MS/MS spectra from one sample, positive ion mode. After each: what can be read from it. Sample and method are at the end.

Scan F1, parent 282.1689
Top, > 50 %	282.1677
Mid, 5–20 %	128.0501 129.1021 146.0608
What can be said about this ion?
Best ion formula, uncertain: C13H25NNaO4+. This ion alone may not settle the call. It comes off at 7.3 min.

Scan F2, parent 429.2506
Top, > 50 %	158.0844 [C10H10N2+•] 171.0925 [C11H11N2+] 227.1551 [C15H19N2+] 298.1765 [C14H24N3O4+] 429.2498 [precursor]
High, 20–50 %	144.0810 [C10H10N+] 316.1665 [C17H22N3O3+]
Mid, 5–20 %	70.0654 [C4H8N+] 86.0972 [C5H12N+] 130.0656 [C9H8N+] 132.0812 [C9H10N+] 157.0772 [C10H9N2+] 159.0903 170.0838 172.0949 198.1276 [C14H16N+] 199.0875 [C12H11N2O+] 210.1296 228.1584 299.1788 312.1714 [C18H22N3O2+]
Low, ≤ 5 %	116.0709 [C5H10NO2+] 145.0829 184.1119 [C13H14N+] 284.1757 [C17H22N3O+]
What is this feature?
Ion C23H33N4O4+, likely [M+H]+ of C23H32N4O4; structure open. It comes off at 6.8 min.

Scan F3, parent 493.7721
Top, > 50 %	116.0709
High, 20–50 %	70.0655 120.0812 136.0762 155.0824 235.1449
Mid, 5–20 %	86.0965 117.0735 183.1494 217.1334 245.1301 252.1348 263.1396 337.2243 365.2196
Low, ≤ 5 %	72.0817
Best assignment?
Low-mass fragments fit 136.0762 C8H10NO+, 120.0812 C8H10N+, 116.0709 C5H10NO2+, 86.0965 C5H12N+, 70.0655 C4H8N+. Possible markers: 136.0762 (tyrosine immonium), 120.0812 (phenylalanine immonium), 70.0655 (proline immonium). It comes off at 6.8 min.

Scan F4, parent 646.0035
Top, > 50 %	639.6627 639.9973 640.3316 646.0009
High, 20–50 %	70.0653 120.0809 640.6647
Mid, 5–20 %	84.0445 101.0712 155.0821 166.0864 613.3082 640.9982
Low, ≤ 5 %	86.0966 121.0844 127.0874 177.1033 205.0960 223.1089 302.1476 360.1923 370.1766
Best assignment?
Low-mass fragments fit 155.0821 C7H11N2O2+, 120.0809 C8H10N+, 101.0712 C4H9N2O+, 84.0445 C4H6NO+, 70.0653 C4H8N+. Possible markers: 120.0809 (phenylalanine immonium), 70.0653 (proline immonium). It comes off at 6.6 min.

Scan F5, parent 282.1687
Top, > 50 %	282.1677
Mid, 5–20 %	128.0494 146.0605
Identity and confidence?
The ion is C13H25NNaO4+. This ion alone may not settle the call. It comes off at 7.2 min.

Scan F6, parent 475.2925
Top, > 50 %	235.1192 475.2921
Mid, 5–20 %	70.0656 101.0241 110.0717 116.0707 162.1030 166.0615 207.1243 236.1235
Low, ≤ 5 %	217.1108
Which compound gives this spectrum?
Low-mass fragments fit 162.1030 C9H12N3+, 116.0707 C5H10NO2+, 110.0717 C5H8N3+, 70.0656 C4H8N+. Possible markers: 110.0717 (histidine immonium). Candidate ion formulas, none certain: C25H39N4O5+ (81% of fragment height). It comes off at 6.7 min.

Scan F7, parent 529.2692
Top, > 50 %	227.1182 [C14H15N2O+] 235.1191 255.1131 [C15H15N2O2+]
High, 20–50 %	283.1081 [C16H15N2O3+] 527.2861
Mid, 5–20 %	70.0652 [C4H8N+] 110.0719 [C5H8N3+] 125.0234 [C6H5O3+] 130.0655 [C9H8N+] 228.1215 229.1548 [C11H21N2O3+] 236.1222 256.1158 284.1118 380.1608 [C21H22N3O4+]
Low, ≤ 5 %	116.0710 127.0406 207.1245 381.1636 511.2545
Best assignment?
Ion C27H37N4O7+, likely [M+H]+ of C27H36N4O7; structure open. This ion alone may not settle the call. It comes off at 7.2 min.

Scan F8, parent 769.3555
Top, > 50 %	769.3519 [precursor]
Mid, 5–20 %	217.1335 [C13H17N2O+] 360.1908 [C17H27N3NaO4+] 672.3013 [C34H43N5NaO8+] 767.3429
Low, ≤ 5 %	70.0653 [C4H8N+] 116.0701 [C5H10NO2+] 120.0808 [C8H10N+] 229.1532 [C9H22N2NaO3+] 245.1251 [C9H17N4O4+] 249.1241 [C13H17N2O3+] 263.1394 [C14H19N2O3+] 277.1188 301.1191 [C16H17N2O4+] 398.1682 [C16H24N5O7+] 626.2953 [C33H41N5NaO6+] 673.3007
Identity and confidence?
Ion C39H50N6NaO9+, likely [M+Na]+ of C39H50N6O9; structure open. Class: Polypeptides. This ion alone may not settle the call. It comes off at 6.5 min.

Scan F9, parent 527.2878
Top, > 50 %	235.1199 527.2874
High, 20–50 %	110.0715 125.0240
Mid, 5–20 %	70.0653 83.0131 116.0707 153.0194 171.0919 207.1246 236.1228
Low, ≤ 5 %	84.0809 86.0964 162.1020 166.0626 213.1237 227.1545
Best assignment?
Low-mass fragments fit 171.0919 C11H11N2+, 125.0240 C6H5O3+, 116.0707 C5H10NO2+, 110.0715 C5H8N3+, 83.0131 C4H3O2+, 70.0653 C4H8N+. Possible markers: 110.0715 (histidine immonium). It comes off at 6.7 min.

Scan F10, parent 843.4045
Top, > 50 %	843.3989 [precursor]
Mid, 5–20 %	227.0346 [C13H7O4+] 229.1554 [C11H21N2O3+] 245.0459 255.1135 [C15H15N2O2+] 283.1083 355.1542 373.1638 511.2548 600.3171
Low, ≤ 5 %	116.0722 211.1452 [C11H19N2O2+] 227.1177 [C14H15N2O+] 317.2066 [C14H26N6NaO+] 360.1936 380.1602 527.2875 771.4159 [C39H56N8NaO7+]
Best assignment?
Ion C41H56N8NaO10+, likely [M+Na]+ of C41H56N8O10; structure open. This ion alone may not settle the call. It comes off at 7.2 min.

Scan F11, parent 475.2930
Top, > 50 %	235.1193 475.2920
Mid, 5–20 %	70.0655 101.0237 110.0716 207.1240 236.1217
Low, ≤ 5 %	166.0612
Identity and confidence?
Low-mass fragments fit 110.0716 C5H8N3+, 101.0237 C4H5O3+, 70.0655 C4H8N+. Possible markers: 110.0716 (histidine immonium). Candidate ion formulas, none certain: C25H39N4O5+ (89% of fragment height). It comes off at 7.2 min.

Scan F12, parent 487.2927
Top, > 50 %	132.0811 [C9H10N+] 188.1437 [C13H18N+] 215.1391 [C10H19N2O3+] 487.2905 [precursor]
High, 20–50 %	70.0654 [C4H8N+] 229.1339 [C14H17N2O+] 245.1656 [C15H21N2O+] 273.1601 [C16H21N2O2+]
Mid, 5–20 %	105.0703 [C8H9+] 133.0847 189.1470 216.1420 217.1707 [C14H21N2+] 230.1368 246.1689 257.1287 [C15H17N2O2+] 374.2072 [C20H28N3O4+]
Low, ≤ 5 %	98.0962 [C6H12N+] 116.0705 120.0810 [C8H10N+] 127.0869 [C6H11N2O+] 155.0821 160.0762 169.1347 189.1029 [C11H13N2O+] 272.1600 274.1644 375.2113
What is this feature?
Ion C26H39N4O5+, likely [M+H]+ of C26H38N4O5; structure open. It comes off at 6.6 min.

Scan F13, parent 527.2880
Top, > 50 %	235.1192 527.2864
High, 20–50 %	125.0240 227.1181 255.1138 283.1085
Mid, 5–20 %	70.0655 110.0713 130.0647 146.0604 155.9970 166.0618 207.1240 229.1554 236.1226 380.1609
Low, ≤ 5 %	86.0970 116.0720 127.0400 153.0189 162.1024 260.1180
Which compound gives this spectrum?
Low-mass fragments fit 125.0240 C6H5O3+, 110.0713 C5H8N3+, 70.0655 C4H8N+. Possible markers: 110.0713 (histidine immonium). It comes off at 7.1 min.

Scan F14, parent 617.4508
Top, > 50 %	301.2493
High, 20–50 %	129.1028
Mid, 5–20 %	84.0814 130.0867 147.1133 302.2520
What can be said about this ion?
Low-mass fragments fit 147.1133 C6H15N2O2+, 130.0867 C6H12NO2+, 129.1028 C6H13N2O+, 84.0814 C5H10N+. It comes off at 7.3 min.

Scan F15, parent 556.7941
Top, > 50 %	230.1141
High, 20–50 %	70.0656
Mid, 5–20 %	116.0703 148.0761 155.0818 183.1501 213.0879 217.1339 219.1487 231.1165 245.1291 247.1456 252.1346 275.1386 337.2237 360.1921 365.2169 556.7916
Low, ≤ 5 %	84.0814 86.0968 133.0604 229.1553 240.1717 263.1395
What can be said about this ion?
Low-mass fragments fit 155.0818 C7H11N2O2+, 70.0656 C4H8N+. Possible markers: 70.0656 (proline immonium). It comes off at 6.5 min.

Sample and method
Organism: Burkholderia
MS platform: impact
Preparation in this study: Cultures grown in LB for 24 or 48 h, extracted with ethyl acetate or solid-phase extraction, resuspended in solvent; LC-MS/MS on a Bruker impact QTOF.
Sample: medium: LB; time: 24 h; strain: Burkholderia multivorans CF-1; extract: solid-phase extraction
Project: Burkholderia trimethoprim LB
